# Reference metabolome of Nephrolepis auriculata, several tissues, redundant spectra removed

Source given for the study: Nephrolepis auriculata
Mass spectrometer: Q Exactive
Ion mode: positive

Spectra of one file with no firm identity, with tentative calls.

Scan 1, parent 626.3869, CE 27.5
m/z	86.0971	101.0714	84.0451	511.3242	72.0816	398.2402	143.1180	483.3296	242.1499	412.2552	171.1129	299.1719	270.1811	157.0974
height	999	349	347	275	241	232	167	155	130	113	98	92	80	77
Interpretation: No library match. No formula scored well. Small ions: 171.1129 C8H15N2O2+, 157.0974 C7H13N2O2+, 143.1180 C7H15N2O+, 101.0714 C4H9N2O+, 86.0971 C5H12N+, 84.0451 C4H6NO+. Commonly read as 86.0971 (leucine or isoleucine immonium), 84.0451 (glutamate or glutamine fragment), though other structures fit.

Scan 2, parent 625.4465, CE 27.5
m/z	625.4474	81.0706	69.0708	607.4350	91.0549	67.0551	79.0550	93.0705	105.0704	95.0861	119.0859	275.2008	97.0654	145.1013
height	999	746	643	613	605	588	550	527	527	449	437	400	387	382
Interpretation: Ion formula probably C39H61O6+. (p = 0.81).
Peaks:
- 67.0551 C5H7+
- 69.0708 C5H9+
- 79.0550 C6H7+
- 81.0706 C6H9+
- 91.0549 C7H7+
- 93.0705 C7H9+
- 95.0861 C7H11+
- 97.0654 C6H9O+
- 105.0704 C8H9+
- 119.0859 C9H11+
- 145.1013 C11H13+
- 275.2008 C18H27O2+
- 625.4474 precursor

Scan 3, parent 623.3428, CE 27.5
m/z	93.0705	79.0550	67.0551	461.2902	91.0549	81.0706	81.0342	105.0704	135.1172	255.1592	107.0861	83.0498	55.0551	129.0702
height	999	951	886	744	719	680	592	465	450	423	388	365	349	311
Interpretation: Ion formula probably C33H51O11+. (p = 0.56).
Peaks:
- 55.0551 C4H7+
- 67.0551 C5H7+
- 79.0550 C6H7+
- 81.0342 C5H5O+
- 81.0706 C6H9+
- 83.0498 C5H7O+
- 91.0549 C7H7+
- 93.0705 C7H9+
- 105.0704 C8H9+
- 107.0861 C8H11+
- 129.0702 C10H9+
- 135.1172 C10H15+
- 255.1592 C14H23O4+
- 461.2902 C27H41O6+ (loss of C6H10O5)
